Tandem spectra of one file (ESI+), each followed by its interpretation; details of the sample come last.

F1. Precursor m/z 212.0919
84.0447 -> 31, 88.9527 -> 57, 100.0758 -> 154 = C5H10NO+, 110.0963 -> 35, 136.0954 -> 74, 138.0914 -> 1000 = C8H12NO+ (loss of C2H2O3), 148.0949 -> 38, 154.1057 -> 48, 163.0868 -> 81, 164.0904 -> 736, 166.0864 -> 589 = C9H12NO2+ (loss of CH2O2), 168.0661 -> 49 = C8H10NO3+ (loss of C2H4O), 170.0814 -> 123 = C8H12NO3+ (loss of C2H2O), 176.0899 -> 43, 184.0969 -> 892 = C9H14NO3+ (loss of CO), 194.1010 -> 451, 194.1178 -> 73, 212.0917 -> 202 = C10H14NO4+ (precursor)
Call: C10H14NO4+; most likely C10H13NO4 as [M+H]+. No structure assigned. (p = 0.75). Eluted at 4.4 min.

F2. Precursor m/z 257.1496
82.0654 -> 57 = C5H8N+, 83.0496 -> 51 = C5H7O+, 97.0286 -> 394 = C5H5O2+, 100.0758 -> 302 = C5H10NO+, 100.1123 -> 53 = C6H14N+, 110.0966 -> 97 = C7H12N+, 112.0754 -> 81 = C6H10NO+, 129.0547 -> 873 = C6H9O3+, 129.1022 -> 1000 = C6H13N2O+, 135.0916 -> 300 = C8H11N2+, 137.0712 -> 66 = C7H9N2O+, 140.0682 -> 273, 153.1023 -> 429 = C8H13N2O+, 155.0818 -> 107 = C7H11N2O2+, 165.1013 -> 55, 167.0815 -> 114 = C8H11N2O2+ (loss of C4H10O2), 207.1127 -> 213 = C11H15N2O2+ (loss of CH6O2), 211.1433 -> 116 = C11H19N2O2+ (loss of CH2O2), 213.1237 -> 65 = C10H17N2O3+ (loss of C2H4O), 225.1234 -> 359 = C11H17N2O3+ (loss of CH4O), 229.1550 -> 587 = C11H21N2O3+ (loss of CO), 239.0885 -> 656, 239.1394 -> 205 = C12H19N2O3+ (loss of H2O), 257.1495 -> 904 = C12H21N2O4+ (precursor)
Call: Tentative composition C12H21N2O4+. Class: Carboxylic acids and derivatives. (p = 0.73). Eluted at 4.4 min.

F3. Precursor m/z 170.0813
78.9941 -> 10, 82.0656 -> 11 = C5H8N+ (loss of C3H4O3), 87.9563 -> 13, 88.9686 -> 22, 92.0496 -> 11 = C6H6N+ (loss of C2H6O3), 110.0602 -> 210 = C6H8NO+ (loss of C2H4O2), 111.0442 -> 23 = C6H7O2+ (loss of C2H5NO), 124.0760 -> 48 = C7H10NO+ (loss of CH2O2), 128.0707 -> 118 = C6H10NO2+ (loss of C2H2O), 128.9509 -> 237, 128.9713 -> 13, 129.0203 -> 11, 129.0548 -> 14 = C6H9O3+ (loss of C2H3N), 138.0550 -> 56 = C7H8NO2+ (loss of CH4O), 142.0860 -> 12 = C7H12NO2+ (loss of CO), 146.9615 -> 184, 146.9818 -> 47, 152.0709 -> 236 = C8H10NO2+ (loss of H2O), 170.0813 -> 1000 = C8H12NO3+ (precursor)
Call: Ion formula C8H12NO3+; adduct and structure open. (p = 1.00). Eluted at 4.3 min.

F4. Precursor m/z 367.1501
81.0520 -> 54, 130.0652 -> 238 = C9H8N+, 144.0811 -> 288 = C10H10N+, 146.0600 -> 361 = C9H8NO+, 151.8680 -> 62, 156.0807 -> 413 = C11H10N+, 168.0809 -> 78 = C12H10N+, 170.0596 -> 78 = C11H8NO+, 183.0917 -> 125 = C12H11N2+, 184.0760 -> 87 = C12H10NO+, 188.0704 -> 762 = C11H10NO2+, 202.0856 -> 100 = C12H12NO2+, 218.0660 -> 107 = C8H12NO6+, 229.0972 -> 1000 = C13H13N2O2+, 254.0812 -> 77 = C15H12NO3+, 258.1142 -> 145, 271.1064 -> 71, 276.1222 -> 237 = C15H18NO4+ (loss of C2H5NO3), 278.1560 -> 71, 311.0039 -> 63, 331.1291 -> 110 = C17H19N2O5+ (loss of 2 H2O), 332.1126 -> 360 = C17H18NO6+ (loss of H2O + NH3), 349.1397 -> 548 = C17H21N2O6+ (loss of H2O), 367.1458 -> 117
Call: Tentatively 1-beta-D-Glucopyranosyl-L-tryptophan, NC(Cc1cn(C2OC(CO)C(O)C(O)C2O)c2ccccc12)C(=O)O (C17H22N2O7, [M+H]+). (p = 0.68). Eluted at 4.1 min.
Chance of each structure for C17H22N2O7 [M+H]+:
- 1-beta-D-Glucopyranosyl-L-tryptophan, NC(Cc1cn(C2OC(CO)C(O)C(O)C2O)c2ccccc12)C(=O)O: 68%
- Tryptophan 2-C-mannoside, NC(Cc1c(C2OC(CO)C(O)C(O)C2O)[nH]c2ccccc12)C(=O)O: 9%
- none of these: 23%

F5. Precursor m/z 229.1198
84.0446 -> 579 = C4H6NO+, 86.0966 -> 182 = C5H12N+, 116.0707 -> 275 = C5H10NO2+, 118.0863 -> 401 = C5H12NO2+, 121.0647 -> 97 = C8H9O+, 138.0916 -> 107 = C8H12NO+ (loss of C2H5NO3), 155.1177 -> 83 = C8H15N2O+ (loss of C2H2O3), 183.1129 -> 1000 = C9H15N2O2+ (loss of CH2O2), 211.1078 -> 30, 212.1119 -> 33, 229.1192 -> 71 = C10H17N2O4+ (precursor)
Call: [M+H]+ of C10H16N2O4; a weak lead is Pyroglutamylvaline, CC(C)C(NC(=O)C1CCC(=O)N1)C(=O)O or something close to it. (p = 0.61). Eluted at 4.0 min.
Chance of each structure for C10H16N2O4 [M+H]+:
- Pyroglutamylvaline, CC(C)C(NC(=O)C1CCC(=O)N1)C(=O)O: 61%
- 3-(3,6-dioxo-5-propan-2-ylpiperazin-2-yl)propanoic acid, CC(C)C1NC(=O)C(CCC(=O)O)NC1=O: 4%
- none of these: 35%

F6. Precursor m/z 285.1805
96.0809 -> 118 = C6H10N+, 98.0967 -> 37, 99.0442 -> 112 = C5H7O2+, 110.0714 -> 299, 112.0758 -> 111 = C6H10NO+, 113.1075 -> 74 = C6H13N2+, 114.0915 -> 130 = C6H12NO+, 120.0807 -> 107 = C8H10N+, 122.0963 -> 124 = C8H12N+, 123.0916 -> 35, 126.0911 -> 32, 138.0923 -> 61 = C8H12NO+, 139.0867 -> 119 = C7H11N2O+, 140.1071 -> 1000 = C8H14NO+, 142.1226 -> 83 = C8H16NO+, 154.0871 -> 34, 156.1022 -> 36, 156.1258 -> 102, 166.0611 -> 89, 169.0974 -> 217 = C8H13N2O2+, 172.0971 -> 123 = C8H14NO3+, 180.1020 -> 103 = C10H14NO2+, 198.1125 -> 229 = C10H16NO3+ (loss of C4H9NO), 200.1286 -> 104 = C10H18NO3+ (loss of C4H7NO), 212.1197 -> 177, 214.1310 -> 39, 235.0712 -> 31, 237.1245 -> 76 = C12H17N2O3+ (loss of C2H8O), 253.0820 -> 34, 253.1184 -> 108, 257.1388 -> 106, 267.0976 -> 313, 267.1333 -> 83, 267.1699 -> 206 = C14H23N2O3+ (loss of H2O), 268.1082 -> 36, 285.1807 -> 774 = C14H25N2O4+ (precursor)
Call: Tentative composition C14H25N2O4+. This scan alone may not settle the call. (p = 0.86). Eluted at 4.3 min.

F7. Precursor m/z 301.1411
121.0764 -> 35 = C7H9N2+, 123.0919 -> 34 = C7H11N2+, 149.0712 -> 369 = C8H9N2O+, 151.0867 -> 194 = C8H11N2O+, 167.0817 -> 732 = C8H11N2O2+, 193.0984 -> 76, 213.1241 -> 106 = C10H17N2O3+ (loss of C3H4O3), 223.1085 -> 40 = C11H15N2O3+ (loss of C2H6O3), 265.1187 -> 37 = C13H17N2O4+ (loss of 2 H2O), 283.1306 -> 191, 283.1612 -> 23, 301.1404 -> 1000 = C13H21N2O6+ (precursor)
Call: Tentative composition C13H21N2O6+. (p = 0.70). Eluted at 4.5 min.

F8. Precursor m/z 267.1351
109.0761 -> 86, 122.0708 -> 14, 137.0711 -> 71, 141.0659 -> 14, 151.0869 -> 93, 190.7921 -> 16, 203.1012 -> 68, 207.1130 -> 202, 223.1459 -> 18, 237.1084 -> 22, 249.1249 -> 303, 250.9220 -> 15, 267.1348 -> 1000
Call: Losses from the precursor: H2O to 249.1249, C2H4O2 to 207.1130. Small ions: 151.0869 C8H11N2O+, 137.0711 C7H9N2O+, 109.0761 C6H9N2+. Formula: undetermined. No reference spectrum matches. Eluted at 4.4 min.

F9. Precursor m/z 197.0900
92.0494 -> 67 = C6H6N+, 97.0761 -> 187 = C5H9N2+, 133.0759 -> 288 = C8H9N2+ (loss of CH2O2 + H2O), 137.0713 -> 42 = C7H9N2O+ (loss of C2H4O2), 151.0866 -> 505 = C8H11N2O+ (loss of CH2O2), 155.0820 -> 51 = C7H11N2O2+ (loss of C2H2O), 161.0710 -> 653 = C9H9N2O+ (loss of 2 H2O), 179.0815 -> 1000 = C9H11N2O2+ (loss of H2O), 197.0923 -> 329 = C9H13N2O3+ (precursor)
Call: C9H13N2O3+; most likely C9H12N2O3 as [M+H]+. No structure assigned. (p = 0.83). Eluted at 4.5 min.

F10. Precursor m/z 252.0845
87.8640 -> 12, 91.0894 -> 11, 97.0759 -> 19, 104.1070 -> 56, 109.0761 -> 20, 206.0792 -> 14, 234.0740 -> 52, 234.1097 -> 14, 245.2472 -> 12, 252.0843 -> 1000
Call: Tentative composition C10H15NNaO5+. Eluted at 4.4 min.

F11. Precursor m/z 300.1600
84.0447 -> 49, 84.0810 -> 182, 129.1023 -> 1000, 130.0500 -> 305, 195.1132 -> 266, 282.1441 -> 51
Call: Small ions: 130.0500 C5H8NO3+, 129.1023 C6H13N2O+, 84.0810 C5H10N+. Often a marker: 84.0810 (lysine or pipecolate immonium); isomers are possible. Formula: undetermined. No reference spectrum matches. Eluted at 4.3 min.

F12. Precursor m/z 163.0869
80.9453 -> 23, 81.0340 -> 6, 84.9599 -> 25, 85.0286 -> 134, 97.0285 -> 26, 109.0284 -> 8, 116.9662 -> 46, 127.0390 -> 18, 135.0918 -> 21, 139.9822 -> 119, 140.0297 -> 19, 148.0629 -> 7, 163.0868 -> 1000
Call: Tentative composition C9H11N2O+. This ion alone may not settle the call. Eluted at 4.1 min.

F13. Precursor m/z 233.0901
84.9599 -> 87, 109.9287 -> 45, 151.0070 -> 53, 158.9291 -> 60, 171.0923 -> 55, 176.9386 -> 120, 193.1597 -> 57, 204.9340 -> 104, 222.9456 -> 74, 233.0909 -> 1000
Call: Ion formula C10H14N2NaO3+; adduct and structure open. This ion alone may not settle the call. Eluted at 4.3 min.

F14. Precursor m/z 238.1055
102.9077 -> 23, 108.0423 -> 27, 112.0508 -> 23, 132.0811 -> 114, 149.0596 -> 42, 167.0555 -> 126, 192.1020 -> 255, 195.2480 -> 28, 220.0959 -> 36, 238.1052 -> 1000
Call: Ion formula C10H17NNaO4+; adduct and structure open. This ion alone may not settle the call. Eluted at 3.9 min.

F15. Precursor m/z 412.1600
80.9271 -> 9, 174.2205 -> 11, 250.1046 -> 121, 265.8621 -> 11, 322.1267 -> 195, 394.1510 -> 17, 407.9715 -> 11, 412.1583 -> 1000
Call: Candidate ion formulas, none certain: C19H26NO9+ (69% of fragment height). If right, neutral C19H25NO9, [M+H]+. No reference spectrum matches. Eluted at 4.6 min.

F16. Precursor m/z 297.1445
84.0810 -> 92 = C5H10N+, 84.9600 -> 17, 102.9911 -> 9, 109.0764 -> 14 = C6H9N2+, 126.0552 -> 17 = C6H8NO2+, 126.0913 -> 15 = C7H12NO+, 130.0864 -> 48 = C6H12NO2+, 151.0867 -> 74 = C8H11N2O+, 158.9280 -> 16, 169.0972 -> 16 = C8H13N2O2+, 172.0969 -> 16 = C8H14NO3+, 176.9385 -> 19, 195.1131 -> 48 = C10H15N2O2+, 204.9333 -> 44, 207.1504 -> 16, 214.9181 -> 12, 222.9438 -> 10, 231.1503 -> 17, 232.9283 -> 173, 237.1236 -> 251 = C12H17N2O3+ (loss of C2H4O2), 250.9383 -> 100, 279.1341 -> 220 = C14H19N2O4+ (loss of H2O), 279.1651 -> 22, 297.1445 -> 1000 = C14H21N2O5+ (precursor)
Call: Tentative composition C14H21N2O5+. (p = 0.53). Eluted at 4.1 min.

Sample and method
Sample origin: Fusarium culmorum
Acquired on: Q-Exactive
Preparation in this study: Extracts from PDA agar plates; untargeted LC-MS/MS on a Q-Exactive.
Medium: PDA agar
Treatment: monoculture
Study: Fusarium - Serratia Interaction
